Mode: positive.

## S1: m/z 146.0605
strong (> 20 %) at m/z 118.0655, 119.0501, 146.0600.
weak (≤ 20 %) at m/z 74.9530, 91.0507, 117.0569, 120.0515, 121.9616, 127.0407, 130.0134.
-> Composition C9H8NO+; not identified further. This scan alone may not settle the call. RT 1.4 min.
Annotated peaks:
- 118.0655 = C8H8N+ (CO lost)
- 119.0501 = C8H7O+ (HCN lost)
- 146.0600 = C9H8NO+ precursor

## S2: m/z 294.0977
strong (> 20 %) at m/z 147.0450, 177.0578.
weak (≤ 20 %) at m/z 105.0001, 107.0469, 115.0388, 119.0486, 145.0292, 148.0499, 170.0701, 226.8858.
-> Likely formula C14H15NO6 ([M+H]+, ion C14H16NO6+). RT 1.9 min.
Annotated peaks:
- 115.0388 = C5H7O3+ (C9H9NO3 lost)
- 119.0486 = C8H7O+ (C6H9NO5 lost)
- 145.0292 = C9H5O2+ (C5H11NO4 lost)
- 147.0450 = C9H7O2+ (C5H9NO4 lost)
- 177.0578 = C13H7N+•

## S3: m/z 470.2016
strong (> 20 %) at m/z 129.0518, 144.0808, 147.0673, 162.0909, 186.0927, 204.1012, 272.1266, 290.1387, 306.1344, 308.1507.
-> Likely formula C22H31NO10 ([M+H]+, ion C22H32NO10+). RT 2.5 min.
Annotated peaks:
- 144.0808 = C10H10N+
- 147.0673 = C9H9NO+•
- 162.0909 = C10H12NO+
- 204.1012 = C12H14NO2+
- 272.1266 = C13H20O6+•
- 290.1387 = C16H20NO4+ (C6H12O6 lost)
- 306.1344 = C16H20NO5+ (C6H12O5 lost)

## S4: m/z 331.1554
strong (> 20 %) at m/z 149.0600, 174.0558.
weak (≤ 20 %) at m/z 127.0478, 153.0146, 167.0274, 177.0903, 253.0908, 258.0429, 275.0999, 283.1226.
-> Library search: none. No formula scored well. RT 2.2 min.

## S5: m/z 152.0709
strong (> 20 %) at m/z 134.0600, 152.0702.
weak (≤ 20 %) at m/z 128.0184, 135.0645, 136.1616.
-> Likely N-Methylanthranilic Acid, CNc1ccccc1C(=O)O (C8H9NO2, [M+H]+). RT 2.5 min.
Annotated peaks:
- 134.0600 = C8H8NO+ (H2O lost)
- 152.0702 = C8H10NO2+ precursor
Structure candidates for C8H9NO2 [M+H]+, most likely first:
- 0.80 N-Methylanthranilic Acid, CNc1ccccc1C(=O)O
- 0.05 1,3-dihydroindole-2,2-diol, OC1(O)Cc2ccccc2N1
- 0.15 other

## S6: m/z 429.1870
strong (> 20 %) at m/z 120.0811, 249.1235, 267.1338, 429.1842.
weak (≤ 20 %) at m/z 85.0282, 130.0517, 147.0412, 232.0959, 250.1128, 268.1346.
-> Likely formula C19H28N2O9 ([M+H]+, ion C19H29N2O9+). RT 1.4 min.
Annotated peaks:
- 85.0282 = C4H5O2+
- 120.0811 = C8H10N+
- 147.0412 = C4H7N2O4+
- 249.1235 = C13H17N2O3+ (C6H12O6 lost)
- 267.1338 = C13H19N2O4+ (C6H10O5 lost)
- 429.1842 = C19H29N2O9+ precursor

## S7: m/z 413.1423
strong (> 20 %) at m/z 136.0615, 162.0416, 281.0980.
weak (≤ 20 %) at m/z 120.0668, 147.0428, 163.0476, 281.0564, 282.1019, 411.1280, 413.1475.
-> Likely N6-Threonylcarbamoyladenosine, CC(O)C(NC(=O)Nc1ncnc2c1ncn2C1OC(CO)C(O)C1O)C(=O)O (C15H20N6O8, [M+H]+). RT 1.7 min.
Annotated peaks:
- 162.0416 = C6H4N5O+
- 281.0980 = C9H17N2O8+ (C6H4N4 lost)
Structure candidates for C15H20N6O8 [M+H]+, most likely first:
- 0.73 N6-Threonylcarbamoyladenosine, CC(O)C(NC(=O)Nc1ncnc2c1ncn2C1OC(CO)C(O)C1O)C(=O)O
- 0.27 other

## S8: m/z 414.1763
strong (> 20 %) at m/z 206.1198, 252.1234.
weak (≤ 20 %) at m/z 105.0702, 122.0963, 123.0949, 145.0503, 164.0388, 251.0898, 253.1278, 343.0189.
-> Likely formula C19H27NO9 ([M+H]+, ion C19H28NO9+). RT 2.2 min.
Annotated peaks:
- 105.0702 = C8H9+
- 122.0963 = C8H12N+
- 145.0503 = C6H9O4+
- 252.1234 = C13H18NO4+ (C6H10O5 lost)

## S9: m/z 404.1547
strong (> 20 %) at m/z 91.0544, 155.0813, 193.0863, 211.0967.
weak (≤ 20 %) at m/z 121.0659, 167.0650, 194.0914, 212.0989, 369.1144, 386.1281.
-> Composition C17H26NO10+; not identified further. Class: Organooxygen compounds. This scan alone may not settle the call. RT 2.3 min.
Annotated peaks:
- 91.0544 = C7H7+
- 121.0659 = C8H9O+
- 193.0863 = C11H13O3+
- 211.0967 = C11H15O4+ (C6H11NO6 lost)

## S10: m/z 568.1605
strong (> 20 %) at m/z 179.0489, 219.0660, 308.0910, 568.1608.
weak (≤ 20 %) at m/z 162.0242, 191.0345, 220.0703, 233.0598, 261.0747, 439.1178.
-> Likely formula C24H29N3O11S ([M+H]+, ion C24H30N3O11S+). RT 2.4 min.
Annotated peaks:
- 162.0242 = C8H6N2S+•
- 191.0345 = C10H7O4+
- 219.0660 = C12H11O4+
- 308.0910 = C10H18N3O6S+
- 439.1178 = C19H23N2O8S+ (C5H7NO3 lost)
- 568.1608 = C24H30N3O11S+ precursor
Structure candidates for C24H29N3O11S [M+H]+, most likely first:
- 0.10 COc1cc2oc(=O)ccc2cc1C(SCC(NC(=O)CCC(N)C(=O)O)C(=O)NCC(=O)O)C(O)C(C)=O
- 0.09 CC1(C)Oc2cc(O)c3ccc(=O)oc3c2C(SCC(NC(=O)CCC(N)C(=O)O)C(=O)NCC(=O)O)C1O (in silico)
- 0.03 CC1(C)Oc2c(O)cc3ccc(=O)oc3c2C(SCC(NC(=O)CCC(N)C(=O)O)C(=O)NCC(=O)O)C1O (in silico)
- 0.78 other

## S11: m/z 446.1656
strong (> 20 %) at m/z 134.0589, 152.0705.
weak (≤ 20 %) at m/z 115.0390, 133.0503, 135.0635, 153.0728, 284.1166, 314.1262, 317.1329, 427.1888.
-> Likely formula C19H27NO11 ([M+H]+, ion C19H28NO11+). This scan alone may not settle the call. RT 2.5 min.
Annotated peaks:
- 115.0390 = C5H7O3+
- 133.0503 = C5H9O4+
- 152.0705 = C8H10NO2+

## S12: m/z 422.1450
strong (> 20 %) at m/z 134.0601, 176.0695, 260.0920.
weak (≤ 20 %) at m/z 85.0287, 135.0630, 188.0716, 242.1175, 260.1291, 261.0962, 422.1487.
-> Tentative composition C20H24NO9+. This scan alone may not settle the call. RT 2.4 min.
Annotated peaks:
- 134.0601 = C8H8NO+
- 188.0716 = C11H10NO2+
- 242.1175 = C15H16NO2+ (C5H8O7 lost)
- 260.0920 = C14H14NO4+ (C6H10O5 lost)
- 260.1291 = C15H18NO3+ (C5H6O6 lost)
- 422.1487 = C20H24NO9+ precursor

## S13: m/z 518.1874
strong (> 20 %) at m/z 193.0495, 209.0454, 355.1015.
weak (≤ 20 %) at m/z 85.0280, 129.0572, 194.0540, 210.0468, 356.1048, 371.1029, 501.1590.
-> Likely formula C22H28O13 ([M+NH4]+, ion C22H32NO13+). RT 1.9 min.
Annotated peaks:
- 85.0280 = C4H5O2+
- 193.0495 = C10H9O4+
- 209.0454 = C10H9O5+

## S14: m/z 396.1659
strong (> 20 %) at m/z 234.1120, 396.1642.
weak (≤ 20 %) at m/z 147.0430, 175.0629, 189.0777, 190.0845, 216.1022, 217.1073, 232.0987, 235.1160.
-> Likely formula C19H25NO8 ([M+H]+, ion C19H26NO8+). RT 1.6 min.
Annotated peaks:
- 189.0777 = C11H11NO2+•
- 216.1022 = C13H14NO2+ (C6H12O6 lost)
- 217.1073 = C10H17O5+ (C9H9NO3 lost)
- 234.1120 = C13H16NO3+ (C6H10O5 lost)
- 396.1642 = C19H26NO8+ precursor

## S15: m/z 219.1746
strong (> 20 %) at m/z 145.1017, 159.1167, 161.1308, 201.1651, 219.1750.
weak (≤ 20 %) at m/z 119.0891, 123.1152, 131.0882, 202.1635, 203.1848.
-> Composition C15H23O+; not identified further. RT 2.1 min.

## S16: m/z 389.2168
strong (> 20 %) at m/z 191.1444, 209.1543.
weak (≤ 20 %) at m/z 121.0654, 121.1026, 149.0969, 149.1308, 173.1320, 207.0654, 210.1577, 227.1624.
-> Likely formula C19H32O8 ([M+H]+, ion C19H33O8+). This scan alone may not settle the call. RT 2.3 min.
Annotated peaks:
- 121.0654 = C8H9O+
- 149.0969 = C10H13O+
- 173.1320 = C13H17+
- 207.0654 = C11H11O4+ (C8H22O4 lost)
- 209.1543 = C13H21O2+ (C6H12O6 lost)
Structure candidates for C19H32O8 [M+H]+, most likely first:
- 0.08 icariside B5, CC1=CC(=O)CC(C)(C)C1(O)CCC(C)OC1OC(CO)C(O)C(O)C1O
- 0.07 5a,6a-Epoxy-7E-megastigmene-3a,9e-diol 3-glucoside, CC(O)C=CC12OC1(C)CC(OC1OC(CO)C(O)C(O)C1O)CC2(C)C
- 0.85 other

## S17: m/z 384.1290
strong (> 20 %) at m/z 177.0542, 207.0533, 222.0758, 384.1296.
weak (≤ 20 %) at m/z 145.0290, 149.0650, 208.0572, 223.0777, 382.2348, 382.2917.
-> Likely formula C17H21NO9 ([M+H]+, ion C17H22NO9+). RT 1.6 min.
Annotated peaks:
- 145.0290 = C9H5O2+
- 177.0542 = C10H9O3+
- 207.0533 = C10H9NO4+•
- 222.0758 = C11H12NO4+ (C6H10O5 lost)
- 384.1296 = C17H22NO9+ precursor

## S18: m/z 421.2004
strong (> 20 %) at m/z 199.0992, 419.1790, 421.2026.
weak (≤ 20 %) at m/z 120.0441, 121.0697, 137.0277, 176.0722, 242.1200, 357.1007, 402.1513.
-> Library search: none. No formula scored well. Fragments with one fitting formula: 120.0441 C7H6NO+. RT 2.1 min.

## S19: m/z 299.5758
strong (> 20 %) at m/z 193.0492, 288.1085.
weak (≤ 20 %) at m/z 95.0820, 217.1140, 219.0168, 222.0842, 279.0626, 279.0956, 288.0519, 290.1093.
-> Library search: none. No formula scored well. RT 2.3 min.

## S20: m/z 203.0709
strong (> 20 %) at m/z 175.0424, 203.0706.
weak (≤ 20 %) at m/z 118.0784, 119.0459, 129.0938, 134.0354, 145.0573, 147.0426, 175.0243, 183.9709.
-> Tentative composition C12H11O3+. This scan alone may not settle the call. RT 2.4 min.

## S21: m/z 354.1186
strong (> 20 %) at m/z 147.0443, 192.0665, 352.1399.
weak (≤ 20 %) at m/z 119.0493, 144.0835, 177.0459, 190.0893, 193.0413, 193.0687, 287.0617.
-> Tentative composition C16H20NO8+. This ion alone may not settle the call. RT 1.6 min.
Annotated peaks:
- 119.0493 = C8H7O+
- 147.0443 = C9H7O2+
- 192.0665 = C10H10NO3+ (C6H10O5 lost)

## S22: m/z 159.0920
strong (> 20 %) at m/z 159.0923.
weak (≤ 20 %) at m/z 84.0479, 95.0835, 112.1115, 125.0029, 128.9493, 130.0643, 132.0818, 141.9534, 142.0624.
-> Composition C10H11N2+; not identified further. This scan alone may not settle the call. RT 1.4 min.

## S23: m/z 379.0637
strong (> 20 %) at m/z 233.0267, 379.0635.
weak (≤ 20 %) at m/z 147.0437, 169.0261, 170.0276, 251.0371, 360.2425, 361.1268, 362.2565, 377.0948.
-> [M+Na]+ of C15H16O10; a weak lead is Coumaroyl + C6H9O8, O=C(C=Cc1ccc(O)cc1)OC(C(=O)O)C(O)C(O)C(O)C(=O)O or something close to it. RT 1.7 min.
Annotated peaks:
- 147.0437 = C9H7O2+
- 169.0261 = C9H6NaO2+
- 233.0267 = C6H10NaO8+ (C9H6O2 lost)
- 379.0635 = C15H16NaO10+ precursor
Structure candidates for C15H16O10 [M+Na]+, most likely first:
- 0.20 Coumaroyl + C6H9O8, O=C(C=Cc1ccc(O)cc1)OC(C(=O)O)C(O)C(O)C(O)C(=O)O
- 0.80 other

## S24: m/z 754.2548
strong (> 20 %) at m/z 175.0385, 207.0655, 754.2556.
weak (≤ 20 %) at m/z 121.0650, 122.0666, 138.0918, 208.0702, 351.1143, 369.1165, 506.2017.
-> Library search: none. No formula scored well. Fragments with one fitting formula: 138.0918 C8H12NO+, 121.0650 C8H9O+. RT 2.2 min.

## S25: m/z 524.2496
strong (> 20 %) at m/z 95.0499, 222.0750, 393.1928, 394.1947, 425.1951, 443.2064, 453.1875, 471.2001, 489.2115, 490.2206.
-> Tentative composition C26H38NO10+. RT 2.4 min.

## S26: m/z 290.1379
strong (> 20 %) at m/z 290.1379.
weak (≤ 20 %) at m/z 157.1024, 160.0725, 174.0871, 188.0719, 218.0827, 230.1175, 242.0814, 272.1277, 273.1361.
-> Composition C16H20NO4+; not identified further. This scan alone may not settle the call. RT 2.3 min.

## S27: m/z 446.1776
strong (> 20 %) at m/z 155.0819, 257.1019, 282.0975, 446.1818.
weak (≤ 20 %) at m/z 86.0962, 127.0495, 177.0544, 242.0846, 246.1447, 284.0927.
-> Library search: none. Tentative formulas, best first: C18H28N3O10+ (score 0.33, explains 80%). Fragments with one fitting formula: 155.0819 C7H11N2O2+, 86.0962 C5H12N+. RT 1.8 min.

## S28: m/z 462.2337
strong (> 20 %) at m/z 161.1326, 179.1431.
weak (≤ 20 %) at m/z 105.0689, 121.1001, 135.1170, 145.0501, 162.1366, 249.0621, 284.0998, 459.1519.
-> Tentative composition C21H36NO10+. RT 2.0 min.
Annotated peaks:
- 135.1170 = C10H15+
- 145.0501 = C6H9O4+
- 161.1326 = C12H17+
- 179.1431 = C12H19O+

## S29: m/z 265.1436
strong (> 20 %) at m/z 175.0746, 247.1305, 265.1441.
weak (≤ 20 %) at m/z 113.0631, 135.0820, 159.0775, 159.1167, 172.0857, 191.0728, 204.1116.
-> Likely formula C15H20O4 ([M+H]+, ion C15H21O4+). RT 1.6 min.

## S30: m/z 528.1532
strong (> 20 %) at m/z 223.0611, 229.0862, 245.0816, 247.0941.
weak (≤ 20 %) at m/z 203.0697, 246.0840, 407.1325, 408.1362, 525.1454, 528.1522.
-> Tentative composition C23H30NO11S+. RT 2.3 min.
Annotated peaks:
- 203.0697 = C12H11O3+
- 223.0611 = C11H11O5+
- 229.0862 = C14H13O3+
- 245.0816 = C14H13O4+
- 528.1522 = C23H30NO11S+ precursor

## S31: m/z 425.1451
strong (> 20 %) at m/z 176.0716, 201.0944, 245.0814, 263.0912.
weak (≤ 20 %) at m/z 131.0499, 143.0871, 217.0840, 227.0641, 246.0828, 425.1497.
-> Likely formula C20H24O10 ([M+H]+, ion C20H25O10+). RT 2.3 min.

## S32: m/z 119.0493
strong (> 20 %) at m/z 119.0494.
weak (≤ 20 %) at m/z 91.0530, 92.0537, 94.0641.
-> Likely formula C8H6O ([M+H]+, ion C8H7O+). RT 1.7 min.

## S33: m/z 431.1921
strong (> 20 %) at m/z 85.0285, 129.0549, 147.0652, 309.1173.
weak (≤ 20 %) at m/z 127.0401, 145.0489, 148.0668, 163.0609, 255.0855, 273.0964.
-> Likely 2-Phenylethyl D-rutinoside, CC1OC(OCC2OC(OCCc3ccccc3)C(O)C(O)C2O)C(O)C(O)C1O or a close isomer (C20H30O10, [M+H]+). RT 2.4 min.
Annotated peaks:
- 85.0285 = C4H5O2+
- 129.0549 = C6H9O3+
- 145.0489 = C6H9O4+
- 147.0652 = C6H11O4+
- 163.0609 = C6H11O5+
- 273.0964 = C12H17O7+ (C8H14O3 lost)
Structure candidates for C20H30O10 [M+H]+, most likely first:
- 0.19 2-Phenylethyl D-rutinoside, CC1OC(OCC2OC(OCCc3ccccc3)C(O)C(O)C2O)C(O)C(O)C1O
- 0.81 other

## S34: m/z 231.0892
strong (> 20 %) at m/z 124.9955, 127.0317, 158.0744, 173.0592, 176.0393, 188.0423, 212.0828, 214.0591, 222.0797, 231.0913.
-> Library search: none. No formula scored well. RT 2.5 min.

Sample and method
Sample origin: Citrus sinensis
Acquired on: maXis 4G
Preparation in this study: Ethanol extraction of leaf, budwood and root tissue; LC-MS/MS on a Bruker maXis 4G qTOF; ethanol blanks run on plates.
Strain: Valencia scion
Disease rating: 4
Material: Roots
Setting: orchard grove
Extract: ethanol
Genotype: rootstock Swingle
Health: Sick
Study: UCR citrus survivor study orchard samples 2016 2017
